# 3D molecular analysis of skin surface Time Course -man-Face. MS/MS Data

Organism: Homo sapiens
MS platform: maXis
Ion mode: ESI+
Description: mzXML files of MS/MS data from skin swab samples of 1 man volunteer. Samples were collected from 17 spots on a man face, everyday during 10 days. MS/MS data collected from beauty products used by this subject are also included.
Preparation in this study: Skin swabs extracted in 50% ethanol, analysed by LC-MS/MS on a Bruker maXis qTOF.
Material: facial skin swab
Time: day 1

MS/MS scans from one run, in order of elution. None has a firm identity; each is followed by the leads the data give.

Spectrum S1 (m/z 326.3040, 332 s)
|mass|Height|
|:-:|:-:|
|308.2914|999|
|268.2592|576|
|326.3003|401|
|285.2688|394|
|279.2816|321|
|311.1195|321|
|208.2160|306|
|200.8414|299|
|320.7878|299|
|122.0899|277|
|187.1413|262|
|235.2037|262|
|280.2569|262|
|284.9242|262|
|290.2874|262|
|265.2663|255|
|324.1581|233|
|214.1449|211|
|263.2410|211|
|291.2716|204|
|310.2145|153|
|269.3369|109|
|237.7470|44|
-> Best ion formula, uncertain: C20H40NO2+. Much of the strong signal is not assigned to this ion.

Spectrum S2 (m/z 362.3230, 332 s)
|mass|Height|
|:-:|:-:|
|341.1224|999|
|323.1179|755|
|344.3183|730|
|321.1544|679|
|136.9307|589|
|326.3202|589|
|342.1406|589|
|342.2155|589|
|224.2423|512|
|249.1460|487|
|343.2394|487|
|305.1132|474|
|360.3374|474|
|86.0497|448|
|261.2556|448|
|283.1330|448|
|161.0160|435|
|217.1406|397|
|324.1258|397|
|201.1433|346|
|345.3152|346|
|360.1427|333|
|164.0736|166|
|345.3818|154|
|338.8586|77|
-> Best ion formula, uncertain: C20H44NO4+. This ion alone may not settle the call. Much of the strong signal is not assigned to this ion.

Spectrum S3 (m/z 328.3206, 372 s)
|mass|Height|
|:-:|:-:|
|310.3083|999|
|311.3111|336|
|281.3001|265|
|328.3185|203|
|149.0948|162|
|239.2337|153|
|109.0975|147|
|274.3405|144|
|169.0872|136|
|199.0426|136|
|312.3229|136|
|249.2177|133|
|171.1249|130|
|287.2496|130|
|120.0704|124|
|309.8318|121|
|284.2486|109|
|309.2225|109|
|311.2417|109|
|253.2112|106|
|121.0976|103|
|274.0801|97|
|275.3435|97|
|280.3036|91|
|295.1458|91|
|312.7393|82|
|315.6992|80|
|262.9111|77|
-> Best ion formula, uncertain: C20H42NO2+. Much of the strong signal is not assigned to this ion.

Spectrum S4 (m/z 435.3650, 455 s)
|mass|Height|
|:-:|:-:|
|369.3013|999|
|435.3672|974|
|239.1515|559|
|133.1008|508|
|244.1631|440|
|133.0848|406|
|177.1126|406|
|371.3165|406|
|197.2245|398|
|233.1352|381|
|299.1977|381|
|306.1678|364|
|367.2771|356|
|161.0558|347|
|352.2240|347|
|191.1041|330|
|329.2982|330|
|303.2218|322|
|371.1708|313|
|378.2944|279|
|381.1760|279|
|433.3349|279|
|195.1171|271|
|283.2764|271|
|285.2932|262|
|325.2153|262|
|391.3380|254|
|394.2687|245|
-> Best ion formula, uncertain: C24H51O6+. A better scan would help confirm this. Much of the strong signal is not assigned to this ion.

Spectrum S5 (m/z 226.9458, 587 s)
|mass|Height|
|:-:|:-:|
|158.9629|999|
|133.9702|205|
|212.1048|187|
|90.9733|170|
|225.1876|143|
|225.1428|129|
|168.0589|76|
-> Likely inorganic or metal-containing ion. Confidence 0.80.
